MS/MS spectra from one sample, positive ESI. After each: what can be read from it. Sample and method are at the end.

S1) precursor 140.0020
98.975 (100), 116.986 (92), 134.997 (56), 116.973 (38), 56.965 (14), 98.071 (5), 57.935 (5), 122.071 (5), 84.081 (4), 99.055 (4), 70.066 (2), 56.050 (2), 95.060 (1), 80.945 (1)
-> Likely inorganic or metal-containing ion. Confidence 0.80. RT 1.0 min.

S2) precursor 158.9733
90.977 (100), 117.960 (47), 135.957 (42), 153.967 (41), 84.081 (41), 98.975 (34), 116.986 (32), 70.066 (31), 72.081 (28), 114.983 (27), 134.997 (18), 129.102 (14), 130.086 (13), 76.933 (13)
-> Likely metal adduct ion. Confidence 0.58. RT 1.0 min.

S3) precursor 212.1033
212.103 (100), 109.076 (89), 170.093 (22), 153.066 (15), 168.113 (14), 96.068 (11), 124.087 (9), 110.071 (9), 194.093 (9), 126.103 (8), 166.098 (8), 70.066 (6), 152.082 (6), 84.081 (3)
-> Losses from the precursor: C2H2O to 170.093, CO2 to 168.113. Tentatively N-Acetyl-3-methylhistidine, CC(=O)NC(Cc1cncn1C)C(=O)O (C9H13N3O3, [M+H]+). Confidence 0.56. RT 1.0 min.
Possible structures for C9H13N3O3 [M+H]+ (probability): N-Acetyl-3-methylhistidine, CC(=O)NC(Cc1cncn1C)C(=O)O: 56%; N-Acetyl-1-methyl-histidine, CC(=O)NC(Cc1cn(C)cn1)C(=O)O: 7%; other: 37%

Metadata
Organism or sample type: Bacteroides thetaiotaomicron
Instrument: Q Exactive
Study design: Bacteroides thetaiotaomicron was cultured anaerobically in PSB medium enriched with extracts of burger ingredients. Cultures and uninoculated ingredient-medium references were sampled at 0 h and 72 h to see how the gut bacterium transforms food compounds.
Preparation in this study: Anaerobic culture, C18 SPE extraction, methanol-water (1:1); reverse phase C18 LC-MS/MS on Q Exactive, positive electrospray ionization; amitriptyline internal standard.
Treatment: Burger extract
Medium: PSB
Time: 72 h
Extract: C18 SPE, methanol-water (1:1)
Method: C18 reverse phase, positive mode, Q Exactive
Strain: VPI-5482
Title: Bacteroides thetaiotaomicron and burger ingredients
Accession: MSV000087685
